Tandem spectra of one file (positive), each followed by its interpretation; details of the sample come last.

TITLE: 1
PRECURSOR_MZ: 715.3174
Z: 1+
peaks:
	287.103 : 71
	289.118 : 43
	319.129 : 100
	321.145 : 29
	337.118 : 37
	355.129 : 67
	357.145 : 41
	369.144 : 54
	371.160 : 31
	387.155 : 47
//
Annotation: Candidate ion formulas, none certain: C35H47N4O12+ 0.11. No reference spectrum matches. RT = 399 s

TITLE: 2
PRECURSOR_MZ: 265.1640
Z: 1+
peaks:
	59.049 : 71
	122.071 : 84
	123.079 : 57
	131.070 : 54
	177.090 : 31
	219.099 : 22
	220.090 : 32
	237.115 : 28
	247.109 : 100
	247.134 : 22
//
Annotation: C12H25O6+; most likely C12H24O6 as [M+H]+. No structure assigned. RT = 389 s

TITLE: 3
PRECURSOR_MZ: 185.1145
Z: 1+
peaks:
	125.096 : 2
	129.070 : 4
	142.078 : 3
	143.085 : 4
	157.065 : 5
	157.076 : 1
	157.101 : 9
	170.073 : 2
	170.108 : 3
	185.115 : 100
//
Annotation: Formula: undetermined. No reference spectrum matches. RT = 394 s

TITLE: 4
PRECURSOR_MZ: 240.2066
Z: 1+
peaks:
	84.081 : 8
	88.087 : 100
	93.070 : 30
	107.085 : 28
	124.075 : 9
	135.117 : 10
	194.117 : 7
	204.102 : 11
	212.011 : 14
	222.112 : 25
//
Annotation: Fragments with one fitting formula: 135.117 C10H15+, 124.075 C7H10NO+, 107.085 C8H11+, 93.070 C7H9+, 88.087 C3H10N3+, 84.081 C5H10N+. Candidate ion formulas, none certain: C13H26N3O+ 0.21. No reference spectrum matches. RT = 284 s

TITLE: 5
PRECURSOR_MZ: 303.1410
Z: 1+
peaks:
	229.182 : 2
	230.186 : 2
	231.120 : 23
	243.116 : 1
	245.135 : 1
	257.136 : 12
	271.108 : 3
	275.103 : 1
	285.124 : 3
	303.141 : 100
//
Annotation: Neutral losses: CH2O2 to 257.136. Candidate ion formulas, none certain: C18H23O2S+ 0.39. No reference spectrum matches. RT = 306 s

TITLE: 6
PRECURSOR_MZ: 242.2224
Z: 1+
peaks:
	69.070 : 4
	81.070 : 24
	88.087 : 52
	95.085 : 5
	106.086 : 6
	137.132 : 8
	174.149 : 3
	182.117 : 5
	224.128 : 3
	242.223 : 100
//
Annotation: Ion formula probably C13H28N3O+. RT = 322 s.
Peak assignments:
m/z 69.070 C5H9+
m/z 81.070 C6H9+
m/z 88.087 C3H10N3+
m/z 95.085 C7H11+
m/z 137.132 C10H17+
m/z 242.223 C13H28N3O+ precursor

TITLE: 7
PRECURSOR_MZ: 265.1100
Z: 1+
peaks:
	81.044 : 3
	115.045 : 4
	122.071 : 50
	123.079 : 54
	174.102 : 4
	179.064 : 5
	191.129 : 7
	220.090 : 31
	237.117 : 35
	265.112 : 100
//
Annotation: Fragments with one fitting formula: 174.102 C10H12N3+, 122.071 C6H8N3+, 81.044 C4H5N2+. Formula: undetermined. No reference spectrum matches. RT = 103 s

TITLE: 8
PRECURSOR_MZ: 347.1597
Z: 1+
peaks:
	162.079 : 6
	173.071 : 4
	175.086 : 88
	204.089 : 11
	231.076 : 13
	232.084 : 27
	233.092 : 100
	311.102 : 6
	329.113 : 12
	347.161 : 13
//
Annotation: C18H23N2O5+; most likely C18H22N2O5 as [M+H]+. No structure assigned. RT = 424 s.
Peak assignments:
m/z 173.071 C10H9N2O+
m/z 175.086 C10H11N2O+
m/z 204.089 C11H12N2O2+•
m/z 231.076 C12H11N2O3+
m/z 232.084 C12H12N2O3+•
m/z 233.092 C12H13N2O3+
m/z 347.161 C18H23N2O5+ precursor

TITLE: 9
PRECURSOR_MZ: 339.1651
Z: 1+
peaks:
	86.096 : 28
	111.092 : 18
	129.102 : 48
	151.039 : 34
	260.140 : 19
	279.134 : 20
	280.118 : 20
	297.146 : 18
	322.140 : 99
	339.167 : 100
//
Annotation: Ion formula probably C15H23N4O5+. RT = 239 s.
Peak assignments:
m/z 86.096 C5H12N+
m/z 111.092 C6H11N2+
m/z 129.102 C6H13N2O+
m/z 151.039 C8H7O3+
m/z 260.140 C14H18N3O2+ loss of CH5NO3
m/z 279.134 C14H19N2O4+ loss of CH4N2O
m/z 280.118 C14H18NO5+ loss of CH5N3
m/z 322.140 C15H20N3O5+ loss of NH3
m/z 339.167 C15H23N4O5+ precursor

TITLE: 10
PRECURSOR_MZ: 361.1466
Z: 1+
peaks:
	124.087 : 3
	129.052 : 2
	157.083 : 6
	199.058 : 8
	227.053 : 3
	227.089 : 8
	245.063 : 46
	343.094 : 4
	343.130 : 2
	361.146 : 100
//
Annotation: C14H26NaO9+; most likely C14H26O9 as [M+Na]+. No structure assigned. RT = 257 s.
Peak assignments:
m/z 129.052 C4H10NaO3+
m/z 157.083 C6H14NaO3+
m/z 199.058 C7H12NaO5+
m/z 227.053 C8H12NaO6+
m/z 227.089 C9H16NaO5+
m/z 245.063 C8H14NaO7+
m/z 361.146 C14H26NaO9+ precursor

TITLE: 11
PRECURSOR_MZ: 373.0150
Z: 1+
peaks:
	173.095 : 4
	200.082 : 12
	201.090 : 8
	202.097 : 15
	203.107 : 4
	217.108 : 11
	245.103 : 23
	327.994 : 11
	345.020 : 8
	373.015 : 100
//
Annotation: Neutral losses: CO to 345.020, CH3NO to 327.994. Formula: undetermined. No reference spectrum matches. RT = 71 s

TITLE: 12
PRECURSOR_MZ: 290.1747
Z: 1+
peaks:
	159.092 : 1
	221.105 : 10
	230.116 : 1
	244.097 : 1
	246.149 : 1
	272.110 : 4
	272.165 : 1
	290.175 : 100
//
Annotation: Ion formula probably C17H24NO3+. RT = 349 s.
Peak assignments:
m/z 221.105 C12H15NO3+•
m/z 230.116 C14H16NO2+ loss of C3H8O
m/z 246.149 C15H20NO2+ loss of C2H4O
m/z 272.165 C17H22NO2+ loss of H2O
m/z 290.175 C17H24NO3+ precursor

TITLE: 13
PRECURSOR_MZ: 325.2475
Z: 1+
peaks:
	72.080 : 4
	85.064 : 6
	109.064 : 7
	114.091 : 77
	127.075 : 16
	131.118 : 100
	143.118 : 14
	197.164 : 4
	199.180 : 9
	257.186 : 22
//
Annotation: C18H33N2O3+; most likely C18H32N2O3 as [M+H]+. No structure assigned. RT = 214 s.
Peak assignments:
m/z 72.080 C4H10N+
m/z 85.064 C5H9O+
m/z 109.064 C7H9O+
m/z 114.091 C6H12NO+
m/z 127.075 C7H11O2+
m/z 131.118 C6H15N2O+
m/z 143.118 C7H15N2O+
m/z 197.164 C11H21N2O+
m/z 199.180 C11H23N2O+
m/z 257.186 C13H25N2O3+ loss of C5H8

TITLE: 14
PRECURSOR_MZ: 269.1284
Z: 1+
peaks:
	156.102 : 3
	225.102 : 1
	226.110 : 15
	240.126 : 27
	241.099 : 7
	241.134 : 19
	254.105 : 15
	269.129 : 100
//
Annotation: C16H17N2O2+; most likely C16H16N2O2 as [M+H]+. No structure assigned. RT = 423 s.
Peak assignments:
m/z 225.102 C14H13N2O+ loss of C2H4O
m/z 226.110 C14H14N2O+•
m/z 240.126 C15H16N2O+•
m/z 241.134 C15H17N2O+ loss of CO
m/z 254.105 C15H14N2O2+•
m/z 269.129 C16H17N2O2+ precursor

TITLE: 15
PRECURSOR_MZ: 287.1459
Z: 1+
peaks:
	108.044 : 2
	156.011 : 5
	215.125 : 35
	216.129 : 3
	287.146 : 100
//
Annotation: C12H24NaO6+; most likely C12H24O6 as [M+Na]+. No structure assigned. RT = 388 s.
Candidates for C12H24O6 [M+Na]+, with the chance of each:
3-[2-[2-(2-propoxyethoxy)ethoxy]ethoxy]propanoic acid, CCCOCCOCCOCCOCCC(=O)O 0.49
CC(C)OCCOCCOCCOCCC(=O)O 0.03
CC(O)COC(C)COC(C)COC(C)C(=O)O (in silico) 0.03
something else 0.45
Peak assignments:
m/z 215.125 C9H20NaO4+ loss of C3H4O2
m/z 287.146 C12H24NaO6+ precursor

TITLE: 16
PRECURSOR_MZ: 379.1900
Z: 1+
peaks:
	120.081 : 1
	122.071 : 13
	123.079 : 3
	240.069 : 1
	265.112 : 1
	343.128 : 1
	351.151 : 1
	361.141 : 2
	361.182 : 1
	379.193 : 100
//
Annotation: Fragments with one fitting formula: 122.071 C6H8N3+, 120.081 C8H10N+. Formula: undetermined. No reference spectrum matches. RT = 244 s

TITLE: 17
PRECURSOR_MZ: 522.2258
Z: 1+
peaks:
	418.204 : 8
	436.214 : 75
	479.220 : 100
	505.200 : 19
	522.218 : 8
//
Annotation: Neutral losses: NH3 to 505.200, HNCO to 479.220. Formula: undetermined. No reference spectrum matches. RT = 377 s

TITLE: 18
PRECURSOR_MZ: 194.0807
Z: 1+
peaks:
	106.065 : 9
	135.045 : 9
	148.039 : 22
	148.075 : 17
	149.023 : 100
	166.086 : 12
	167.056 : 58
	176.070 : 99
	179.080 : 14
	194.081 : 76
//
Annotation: C10H12NO3+; most likely C10H11NO3 as [M+H]+. No structure assigned. RT = 221 s.
Peak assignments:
m/z 106.065 C7H8N+ loss of C3H4O3
m/z 135.045 C8H7O2+ loss of C2H5NO
m/z 148.039 C8H6NO2+ loss of C2H6O
m/z 148.075 C9H10NO+ loss of CH2O2
m/z 149.023 C8H5O3+ loss of C2H7N
m/z 166.086 C9H12NO2+ loss of CO
m/z 176.070 C10H10NO2+ loss of H2O
m/z 194.081 C10H12NO3+ precursor

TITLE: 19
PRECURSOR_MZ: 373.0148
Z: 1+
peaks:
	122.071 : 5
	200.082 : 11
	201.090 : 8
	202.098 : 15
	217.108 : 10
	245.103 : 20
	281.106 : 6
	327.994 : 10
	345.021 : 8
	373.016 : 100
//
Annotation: Neutral losses: CO to 345.021, CH3NO to 327.994. Fragments with one fitting formula: 122.071 C6H8N3+. Formula: undetermined. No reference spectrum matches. RT = 99 s

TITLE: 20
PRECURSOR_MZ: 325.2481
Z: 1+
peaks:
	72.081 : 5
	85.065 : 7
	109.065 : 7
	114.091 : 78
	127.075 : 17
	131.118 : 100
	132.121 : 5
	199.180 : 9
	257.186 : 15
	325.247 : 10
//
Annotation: C18H33N2O3+; most likely C18H32N2O3 as [M+H]+. No structure assigned. RT = 317 s.
Peak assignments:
m/z 72.081 C4H10N+
m/z 85.065 C5H9O+
m/z 109.065 C7H9O+
m/z 114.091 C6H12NO+
m/z 127.075 C7H11O2+
m/z 131.118 C6H15N2O+
m/z 199.180 C11H23N2O+
m/z 257.186 C13H25N2O3+ loss of C5H8
m/z 325.247 C18H33N2O3+ precursor

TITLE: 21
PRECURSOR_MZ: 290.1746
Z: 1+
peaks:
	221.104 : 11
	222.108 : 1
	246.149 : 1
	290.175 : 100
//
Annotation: Ion formula probably C17H24NO3+. RT = 381 s.
Peak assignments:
m/z 221.104 C12H15NO3+•
m/z 246.149 C15H20NO2+ loss of C2H4O
m/z 290.175 C17H24NO3+ precursor

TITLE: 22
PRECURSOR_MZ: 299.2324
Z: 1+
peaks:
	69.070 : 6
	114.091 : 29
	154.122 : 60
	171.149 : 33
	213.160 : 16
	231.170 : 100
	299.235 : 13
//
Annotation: C16H31N2O3+; most likely C16H30N2O3 as [M+H]+. No structure assigned. RT = 234 s.
Peak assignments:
m/z 69.070 C5H9+
m/z 114.091 C6H12NO+
m/z 154.122 C9H16NO+
m/z 171.149 C9H19N2O+
m/z 213.160 C11H21N2O2+ loss of C5H10O
m/z 231.170 C11H23N2O3+ loss of C5H8
m/z 299.235 C16H31N2O3+ precursor

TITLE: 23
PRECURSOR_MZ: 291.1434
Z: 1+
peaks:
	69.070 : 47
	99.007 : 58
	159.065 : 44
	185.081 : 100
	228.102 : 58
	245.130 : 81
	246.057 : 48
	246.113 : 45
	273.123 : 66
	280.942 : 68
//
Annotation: Ion formula C13H23O7+; adduct and structure open. A better scan would help confirm this. RT = 320 s

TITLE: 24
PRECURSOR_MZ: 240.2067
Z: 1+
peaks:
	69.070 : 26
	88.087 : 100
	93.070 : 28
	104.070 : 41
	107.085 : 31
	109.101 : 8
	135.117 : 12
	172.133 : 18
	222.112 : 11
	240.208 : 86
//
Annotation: Fragments with one fitting formula: 135.117 C10H15+, 109.101 C8H13+, 107.085 C8H11+, 93.070 C7H9+, 88.087 C3H10N3+, 69.070 C5H9+. Formula: undetermined. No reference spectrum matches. RT = 332 s

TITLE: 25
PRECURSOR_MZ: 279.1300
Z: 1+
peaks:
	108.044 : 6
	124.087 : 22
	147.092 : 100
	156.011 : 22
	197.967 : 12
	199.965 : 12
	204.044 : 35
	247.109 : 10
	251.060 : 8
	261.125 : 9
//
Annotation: Fragments with one fitting formula: 108.044 C6H6NO+. Formula: undetermined. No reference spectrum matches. RT = 200 s

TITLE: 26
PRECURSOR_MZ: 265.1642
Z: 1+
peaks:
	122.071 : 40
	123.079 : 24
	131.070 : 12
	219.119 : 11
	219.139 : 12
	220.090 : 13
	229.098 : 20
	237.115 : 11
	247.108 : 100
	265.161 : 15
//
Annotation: C12H25O6+; most likely C12H24O6 as [M+H]+. No structure assigned. RT = 414 s

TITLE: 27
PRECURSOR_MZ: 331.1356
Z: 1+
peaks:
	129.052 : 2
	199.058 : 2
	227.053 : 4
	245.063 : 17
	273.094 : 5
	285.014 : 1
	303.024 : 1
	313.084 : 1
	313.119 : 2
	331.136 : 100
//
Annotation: C13H24NaO8+; most likely C13H24O8 as [M+Na]+. No structure assigned. RT = 282 s.
Peak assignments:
m/z 129.052 C4H10NaO3+
m/z 199.058 C7H12NaO5+
m/z 227.053 C8H12NaO6+
m/z 245.063 C8H14NaO7+ loss of C5H10O
m/z 273.094 C10H18NaO7+ loss of C3H6O
m/z 331.136 C13H24NaO8+ precursor

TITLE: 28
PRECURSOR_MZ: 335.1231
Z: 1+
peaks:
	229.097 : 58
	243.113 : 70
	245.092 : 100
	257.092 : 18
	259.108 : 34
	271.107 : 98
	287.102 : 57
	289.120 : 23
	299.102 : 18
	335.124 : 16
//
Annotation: C16H19N2O6+; most likely C16H18N2O6 as [M+H]+. No structure assigned. RT = 270 s.
Peak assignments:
m/z 229.097 C13H13N2O2+
m/z 243.113 C14H15N2O2+ loss of C2H4O4
m/z 245.092 C13H13N2O3+ loss of C3H6O3
m/z 257.092 C14H13N2O3+ loss of C2H6O3
m/z 259.108 C14H15N2O3+ loss of C2H4O3
m/z 271.107 C15H15N2O3+ loss of CH2O2 + H2O
m/z 287.102 C15H15N2O4+ loss of CH4O2
m/z 299.102 C16H15N2O4+ loss of 2 H2O
m/z 335.124 C16H19N2O6+ precursor

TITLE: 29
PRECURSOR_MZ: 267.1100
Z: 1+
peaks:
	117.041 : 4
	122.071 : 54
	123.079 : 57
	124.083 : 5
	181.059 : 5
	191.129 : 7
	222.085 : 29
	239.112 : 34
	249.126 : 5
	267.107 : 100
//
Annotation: Fragments with one fitting formula: 122.071 C6H8N3+. Formula: undetermined. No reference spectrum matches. RT = 176 s

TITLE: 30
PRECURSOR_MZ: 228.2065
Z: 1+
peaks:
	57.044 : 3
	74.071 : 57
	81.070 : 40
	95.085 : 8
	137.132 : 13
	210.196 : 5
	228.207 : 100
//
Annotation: C12H26N3O+; most likely C12H25N3O as [M+H]+. No structure assigned. RT = 282 s.
Peak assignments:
m/z 57.044 C2H5N2+
m/z 81.070 C6H9+
m/z 95.085 C7H11+
m/z 137.132 C10H17+ loss of C2H9N3O
m/z 210.196 C12H24N3+ loss of H2O
m/z 228.207 C12H26N3O+ precursor

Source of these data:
Source given for the study: environmental samples
Mass spectrometer: Q Exactive
Preparation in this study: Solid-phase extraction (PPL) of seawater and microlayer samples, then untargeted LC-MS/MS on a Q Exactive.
This injection: material: total organic matter; setting: seaspray mesocosm; extract: solid-phase extraction (PPL)
Dataset: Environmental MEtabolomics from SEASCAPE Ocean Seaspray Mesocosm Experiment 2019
